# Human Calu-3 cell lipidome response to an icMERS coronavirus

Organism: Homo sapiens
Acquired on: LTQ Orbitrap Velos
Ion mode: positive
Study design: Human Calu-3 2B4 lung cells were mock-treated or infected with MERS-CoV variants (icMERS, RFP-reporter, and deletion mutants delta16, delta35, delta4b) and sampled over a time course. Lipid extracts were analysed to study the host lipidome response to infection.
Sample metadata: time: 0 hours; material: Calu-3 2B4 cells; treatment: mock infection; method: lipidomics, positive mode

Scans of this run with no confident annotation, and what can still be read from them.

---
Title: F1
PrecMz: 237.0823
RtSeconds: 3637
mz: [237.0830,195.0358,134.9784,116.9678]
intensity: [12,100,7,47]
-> Probably not a sample metabolite as such: calcium adduct ion, CaC8H21O3S+. (p = 0.93)

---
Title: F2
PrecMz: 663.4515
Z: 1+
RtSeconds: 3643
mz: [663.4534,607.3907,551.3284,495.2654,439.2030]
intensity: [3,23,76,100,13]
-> Main product ions: 607.3907 C38H56O4P+, 551.3284 C34H48O4P+, 495.2654 C30H40O4P+, 439.2030 C26H32O4P+. Likely Tris(2,4-di-tert-butylphenyl)phosphate, CC(C)(C)c1ccc(OP(=O)(Oc2ccc(C(C)(C)C)cc2C(C)(C)C)Oc2ccc(C(C)(C)C)cc2C(C)(C)C)c(C(C)(C)C)c1 or a close isomer (C42H63O4P, [M+H]+). Likely class: Organic phosphoric acids and derivatives. (p = 0.75).
Structure candidates for C42H63O4P [M+H]+, most likely first: Tris(2,4-di-tert-butylphenyl)phosphate, CC(C)(C)c1ccc(OP(=O)(Oc2ccc(C(C)(C)C)cc2C(C)(C)C)Oc2ccc(C(C)(C)C)cc2C(C)(C)C)c(C(C)(C)C)c1, p=0.40; tris(3,5-ditert-butylphenyl) phosphate, CC(C)(C)c1cc(OP(=O)(Oc2cc(C(C)(C)C)cc(C(C)(C)C)c2)Oc2cc(C(C)(C)C)cc(C(C)(C)C)c2)cc(C(C)(C)C)c1, p=0.04; none of these, p=0.56

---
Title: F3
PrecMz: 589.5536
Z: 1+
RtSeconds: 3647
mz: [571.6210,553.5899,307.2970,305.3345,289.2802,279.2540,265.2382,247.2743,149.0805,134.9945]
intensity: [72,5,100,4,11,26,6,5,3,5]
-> Composition C39H73O3+; not identified further. This scan alone may not settle the call.

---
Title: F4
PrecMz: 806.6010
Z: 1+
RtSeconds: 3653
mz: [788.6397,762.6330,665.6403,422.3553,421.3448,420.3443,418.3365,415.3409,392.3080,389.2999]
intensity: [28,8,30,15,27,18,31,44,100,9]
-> Composition C47H85NO7P+; not identified further. This scan alone may not settle the call. (p = 0.92)

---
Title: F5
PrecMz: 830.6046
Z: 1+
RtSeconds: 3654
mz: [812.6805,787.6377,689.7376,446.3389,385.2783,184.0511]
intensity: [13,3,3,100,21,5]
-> Composition C49H85NO7P+; not identified further. This scan alone may not settle the call. (p = 0.97)

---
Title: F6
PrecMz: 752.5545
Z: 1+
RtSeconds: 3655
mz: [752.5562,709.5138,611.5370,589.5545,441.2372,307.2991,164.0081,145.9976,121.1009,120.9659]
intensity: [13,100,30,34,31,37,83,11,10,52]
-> Probably PE O-36:2, C41H80NO7P, as [M+Na]+. Another ion of the same compound would help confirm this. (p = 0.78)

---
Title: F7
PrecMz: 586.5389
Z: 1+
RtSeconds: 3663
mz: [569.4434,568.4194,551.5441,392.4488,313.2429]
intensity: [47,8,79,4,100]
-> Tentative composition C35H72NO5+. This scan alone may not settle the call. Much of the strong signal is not assigned to this ion.

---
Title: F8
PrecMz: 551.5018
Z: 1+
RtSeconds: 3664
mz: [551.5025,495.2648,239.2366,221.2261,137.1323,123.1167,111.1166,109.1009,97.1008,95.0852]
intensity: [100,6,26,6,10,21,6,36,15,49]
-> Composition C35H67O4+; not identified further. Likely class: Glycerolipids. (p = 1.00)

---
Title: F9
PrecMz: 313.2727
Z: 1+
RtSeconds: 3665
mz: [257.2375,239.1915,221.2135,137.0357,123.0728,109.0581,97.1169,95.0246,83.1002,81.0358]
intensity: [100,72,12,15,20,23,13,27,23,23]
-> Tentative composition C19H37O3+. This scan alone may not settle the call.

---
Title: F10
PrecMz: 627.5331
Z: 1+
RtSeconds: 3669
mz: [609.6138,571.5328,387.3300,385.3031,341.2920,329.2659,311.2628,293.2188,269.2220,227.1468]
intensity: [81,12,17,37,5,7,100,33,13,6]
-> Tentative composition C41H71O4+. This scan alone may not settle the call. Much of the strong signal is not assigned to this ion.

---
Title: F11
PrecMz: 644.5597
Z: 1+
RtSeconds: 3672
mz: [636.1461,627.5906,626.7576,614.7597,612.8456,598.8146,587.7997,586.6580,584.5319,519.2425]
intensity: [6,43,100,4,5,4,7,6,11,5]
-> Tentative composition C41H74NO4+. Another ion of the same compound would help confirm this. Much of the strong signal is not assigned to this ion.

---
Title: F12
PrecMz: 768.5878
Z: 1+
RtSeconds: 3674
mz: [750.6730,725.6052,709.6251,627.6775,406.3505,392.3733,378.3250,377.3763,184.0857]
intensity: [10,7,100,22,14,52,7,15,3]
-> Tentative composition C44H83NO7P+. This scan alone may not settle the call.

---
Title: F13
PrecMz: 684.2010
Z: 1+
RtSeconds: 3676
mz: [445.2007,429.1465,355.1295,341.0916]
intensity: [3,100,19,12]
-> Reads as siloxane background ion. This scan alone may not settle the call. (p = 0.93)

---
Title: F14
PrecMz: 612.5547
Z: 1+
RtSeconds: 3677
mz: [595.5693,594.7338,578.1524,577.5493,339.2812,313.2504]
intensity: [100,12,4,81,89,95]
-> Composition C37H74NO5+; not identified further. This scan alone may not settle the call. Much of the strong signal is not assigned to this ion.

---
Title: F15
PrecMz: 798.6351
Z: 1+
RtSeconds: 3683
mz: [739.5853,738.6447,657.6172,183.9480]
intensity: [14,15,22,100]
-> Tentative composition C46H89NO7P+. Much of the strong signal is not assigned to this ion.

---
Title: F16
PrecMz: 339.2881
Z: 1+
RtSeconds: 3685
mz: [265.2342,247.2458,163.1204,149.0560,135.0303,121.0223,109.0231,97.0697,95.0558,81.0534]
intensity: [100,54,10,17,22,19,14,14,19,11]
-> Tentative composition C21H39O3+. This scan alone may not settle the call.

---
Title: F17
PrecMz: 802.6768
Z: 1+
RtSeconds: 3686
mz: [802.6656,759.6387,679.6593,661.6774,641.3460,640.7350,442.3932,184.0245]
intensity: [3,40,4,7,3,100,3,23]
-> Composition C46H92NO9+; not identified further. This scan alone may not settle the call. Much of the strong signal is not assigned to this ion.

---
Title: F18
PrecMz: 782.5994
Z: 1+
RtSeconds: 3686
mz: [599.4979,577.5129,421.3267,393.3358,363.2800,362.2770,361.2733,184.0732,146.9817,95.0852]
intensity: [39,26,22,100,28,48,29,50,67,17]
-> Tentative composition C45H85NO7P+. This scan alone may not settle the call. (p = 0.69)

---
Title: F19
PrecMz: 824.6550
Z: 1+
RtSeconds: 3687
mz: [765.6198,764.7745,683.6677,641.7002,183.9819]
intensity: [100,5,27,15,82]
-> Composition C48H91NO7P+; not identified further. This scan alone may not settle the call.

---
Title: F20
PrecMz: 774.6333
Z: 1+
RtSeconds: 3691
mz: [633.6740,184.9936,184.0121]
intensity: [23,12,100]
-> Tentatively the lipid PC O-36:1 (C44H88NO7P, [M+H]+). (p = 0.66)

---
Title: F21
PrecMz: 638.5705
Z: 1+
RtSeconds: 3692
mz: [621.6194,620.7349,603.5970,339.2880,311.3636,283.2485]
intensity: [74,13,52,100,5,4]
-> Tentative composition C39H76NO5+. This scan alone may not settle the call. Much of the strong signal is not assigned to this ion.

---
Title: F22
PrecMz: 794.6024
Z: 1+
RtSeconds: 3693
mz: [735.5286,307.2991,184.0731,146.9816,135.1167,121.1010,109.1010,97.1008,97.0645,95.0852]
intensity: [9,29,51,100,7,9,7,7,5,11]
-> Main product ions: 735.5286 C41H77NaO7P+, 307.2991 C21H39O+, 146.9816 C2H5NaO4P+, 95.0852 C7H11+. Tentatively the lipid PC O-36:2 (C44H86NO7P, [M+Na]+). (p = 0.65)

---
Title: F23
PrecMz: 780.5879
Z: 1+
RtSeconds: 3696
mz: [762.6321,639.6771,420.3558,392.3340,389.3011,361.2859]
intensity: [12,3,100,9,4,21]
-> Tentative composition C45H83NO7P+. This scan alone may not settle the call.

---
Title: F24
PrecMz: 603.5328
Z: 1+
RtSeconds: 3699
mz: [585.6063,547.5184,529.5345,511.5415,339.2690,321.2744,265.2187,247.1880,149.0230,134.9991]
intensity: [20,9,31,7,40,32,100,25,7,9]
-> Tentative composition C39H71O4+.

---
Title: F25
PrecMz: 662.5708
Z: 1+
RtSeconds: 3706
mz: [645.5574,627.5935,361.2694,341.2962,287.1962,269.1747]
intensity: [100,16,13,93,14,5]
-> Tentative composition C41H76NO5+. This scan alone may not settle the call. Much of the strong signal is not assigned to this ion.

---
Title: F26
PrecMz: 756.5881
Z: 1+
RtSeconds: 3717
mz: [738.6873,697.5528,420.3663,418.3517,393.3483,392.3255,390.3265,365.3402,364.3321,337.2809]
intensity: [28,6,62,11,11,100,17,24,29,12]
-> Peaks explained: 697.5528 C41H78O6P+, 393.3483 C22H50O3P+, 365.3402 C24H45O2+. Tentative composition C43H83NO7P+.

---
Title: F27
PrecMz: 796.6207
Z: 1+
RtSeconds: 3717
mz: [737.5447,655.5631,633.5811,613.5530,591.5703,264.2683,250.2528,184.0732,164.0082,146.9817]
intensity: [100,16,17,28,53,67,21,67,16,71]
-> Tentative composition C44H88NNaO7P+. This scan alone may not settle the call. (p = 0.77)

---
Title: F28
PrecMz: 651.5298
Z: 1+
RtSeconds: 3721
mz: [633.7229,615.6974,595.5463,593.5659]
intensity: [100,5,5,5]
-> Reads as inorganic or metal-containing ion. (p = 0.65)

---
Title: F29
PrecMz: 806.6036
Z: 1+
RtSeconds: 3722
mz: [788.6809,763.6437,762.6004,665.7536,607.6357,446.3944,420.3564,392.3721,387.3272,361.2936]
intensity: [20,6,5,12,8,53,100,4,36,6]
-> Composition C47H85NO7P+; not identified further. This scan alone may not settle the call.

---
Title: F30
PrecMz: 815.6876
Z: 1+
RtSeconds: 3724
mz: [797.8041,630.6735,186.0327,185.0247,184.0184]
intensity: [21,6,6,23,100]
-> Tentative composition C47H94N2O6P+. What was isolated is the M+2 isotope of that ion.
